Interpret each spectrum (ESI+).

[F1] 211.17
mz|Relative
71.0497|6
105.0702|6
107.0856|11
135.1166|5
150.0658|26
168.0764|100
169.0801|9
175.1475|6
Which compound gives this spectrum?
By mass alone: 135.1166 C10H15+, 107.0856 C8H11+, 71.0497 C4H7O+. Formula: undetermined. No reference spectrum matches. RT 11.6 min.

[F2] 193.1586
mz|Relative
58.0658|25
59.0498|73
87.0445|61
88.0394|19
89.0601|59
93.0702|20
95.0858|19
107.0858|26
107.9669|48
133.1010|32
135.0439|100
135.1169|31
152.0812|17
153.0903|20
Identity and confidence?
By mass alone: 135.1169 C10H15+, 133.1010 C10H13+, 107.0858 C8H11+, 95.0858 C7H11+, 93.0702 C7H9+, 59.0498 C3H7O+. Formula: undetermined. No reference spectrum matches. RT 11.7 min.

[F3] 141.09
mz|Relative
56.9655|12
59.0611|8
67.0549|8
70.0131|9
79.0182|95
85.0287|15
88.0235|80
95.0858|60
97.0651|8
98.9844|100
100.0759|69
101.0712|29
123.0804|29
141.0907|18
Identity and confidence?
By mass alone: 101.0712 C4H9N2O+, 100.0759 C5H10NO+, 97.0651 C6H9O+, 95.0858 C7H11+, 85.0287 C4H5O2+, 67.0549 C5H7+. Formula: undetermined. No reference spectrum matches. RT 11.7 min.

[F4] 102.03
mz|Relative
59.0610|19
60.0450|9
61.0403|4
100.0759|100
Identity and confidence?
Formula: undetermined. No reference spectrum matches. RT 11.7 min.

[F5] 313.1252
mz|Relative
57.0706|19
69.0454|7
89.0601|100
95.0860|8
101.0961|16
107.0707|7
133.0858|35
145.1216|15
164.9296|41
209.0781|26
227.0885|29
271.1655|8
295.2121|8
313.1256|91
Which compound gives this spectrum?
By mass alone: 107.0707 C4H11O3+, 101.0961 C6H13O+, 95.0860 C7H11+, 89.0601 C4H9O2+, 69.0454 C3H5N2+, 57.0706 C4H9+. Often a marker: 89.0601 (polyethylene glycol unit); isomers are possible. Formula: undetermined. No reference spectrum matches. RT 11.7 min.

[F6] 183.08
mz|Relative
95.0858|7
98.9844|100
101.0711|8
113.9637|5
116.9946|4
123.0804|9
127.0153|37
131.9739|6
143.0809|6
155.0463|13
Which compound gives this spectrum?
By mass alone: 95.0858 C7H11+. Formula: undetermined. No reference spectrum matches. RT 11.7 min.

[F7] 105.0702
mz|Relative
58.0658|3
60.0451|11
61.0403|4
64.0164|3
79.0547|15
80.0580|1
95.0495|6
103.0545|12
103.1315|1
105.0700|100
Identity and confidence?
By mass alone: 103.0545 C8H7+, 79.0547 C6H7+. Formula: undetermined. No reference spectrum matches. RT 11.7 min.

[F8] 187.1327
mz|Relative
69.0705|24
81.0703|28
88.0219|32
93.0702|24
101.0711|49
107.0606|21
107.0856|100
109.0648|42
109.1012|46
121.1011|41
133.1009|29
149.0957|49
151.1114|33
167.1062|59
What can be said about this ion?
By mass alone: 121.1011 C9H13+, 109.1012 C8H13+, 81.0703 C6H9+, 69.0705 C5H9+. Formula: undetermined. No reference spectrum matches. RT 11.7 min.

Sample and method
Sample origin: Streptomyces griseoflavus
Instrument: Q Exactive
Preparation in this study: LC-purified hormaomycin analysed on a Q Exactive mass spectrometer.
Method: Q Exactive
Strain: W384
Material: hormaomycin (LC purified)
Run type: standard
Data set: hormaomycin (Streptomyces griseoflavus W384)
